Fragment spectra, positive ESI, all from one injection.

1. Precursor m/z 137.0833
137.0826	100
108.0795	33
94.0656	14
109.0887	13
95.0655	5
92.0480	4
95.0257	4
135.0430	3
Losses from the precursor: CO to 109.0887. Fragments with one fitting formula: 108.0795 C7H10N+, 94.0656 C6H8N+. It comes off at 2.6 min.

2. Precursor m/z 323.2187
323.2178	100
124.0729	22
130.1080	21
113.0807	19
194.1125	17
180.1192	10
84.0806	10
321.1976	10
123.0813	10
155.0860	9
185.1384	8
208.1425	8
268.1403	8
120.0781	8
Fragments with one fitting formula: 113.0807 C4H9N4+, 84.0806 C5H10N+. It comes off at 2.5 min.

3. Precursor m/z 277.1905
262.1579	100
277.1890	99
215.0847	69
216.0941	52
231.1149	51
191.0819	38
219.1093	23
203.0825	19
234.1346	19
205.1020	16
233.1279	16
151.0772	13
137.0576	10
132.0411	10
Unknown. It comes off at 2.7 min.

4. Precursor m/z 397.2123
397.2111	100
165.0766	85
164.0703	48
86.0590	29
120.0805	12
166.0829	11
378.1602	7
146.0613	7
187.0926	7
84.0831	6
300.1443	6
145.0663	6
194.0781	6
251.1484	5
Assigned ions: 164.0703 C9H10NO2+, 120.0805 C8H10N+, 86.0590 C4H8NO+. Ion C23H29N2O4+, likely [M+H]+ of C23H28N2O4; structure open. It comes off at 2.6 min.

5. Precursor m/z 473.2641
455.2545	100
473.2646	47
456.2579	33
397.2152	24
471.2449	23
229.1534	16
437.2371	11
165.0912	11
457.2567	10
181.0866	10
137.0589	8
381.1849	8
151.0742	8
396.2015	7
Ranked ion formulas (unconfirmed): C26H37N2O6+ (72% of fragment height). If right, neutral C26H36N2O6, [M+H]+. Fragments with one fitting formula: 165.0912 C10H13O2+. It comes off at 2.7 min.

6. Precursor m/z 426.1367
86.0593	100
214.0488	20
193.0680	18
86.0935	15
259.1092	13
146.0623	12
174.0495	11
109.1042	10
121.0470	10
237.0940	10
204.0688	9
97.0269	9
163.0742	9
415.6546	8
Fragments with one fitting formula: 86.0593 C4H8NO+. It comes off at 2.6 min.

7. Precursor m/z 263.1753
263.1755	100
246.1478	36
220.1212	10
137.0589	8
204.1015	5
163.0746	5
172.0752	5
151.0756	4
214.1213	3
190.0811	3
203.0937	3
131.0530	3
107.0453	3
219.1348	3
Ranked ion formulas (unconfirmed): C15H23N2O2+ (46% of fragment height). If right, neutral C15H22N2O2, [M+H]+. Under C15H23N2O2+: main product ions: 246.1478 C15H20NO2+, 214.1213 C14H16NO+, 204.1015 C12H14NO2+, 163.0746 C10H11O2+, 151.0756 C9H11O2+, 137.0589 C8H9O2+. Losses from the precursor: NH3 to 246.1478, C3H9N to 204.1015. It comes off at 2.6 min.

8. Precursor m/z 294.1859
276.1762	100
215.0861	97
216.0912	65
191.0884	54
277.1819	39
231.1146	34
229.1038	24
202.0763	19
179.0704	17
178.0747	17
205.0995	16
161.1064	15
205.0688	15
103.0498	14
Assigned ions: 231.1146 C18H15+, 205.0995 C16H13+. Ion C20H24NO+, likely [M+H]+ of C20H23NO; structure open. Much of the strong signal is not assigned to this ion. It comes off at 2.7 min.

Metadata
Species: Homo sapiens
Instrument: maXis
Method: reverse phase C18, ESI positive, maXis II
Extract: methanol-water (1:1)
Clinical group: liver cirrhosis
Material: feces
Dataset: twin study
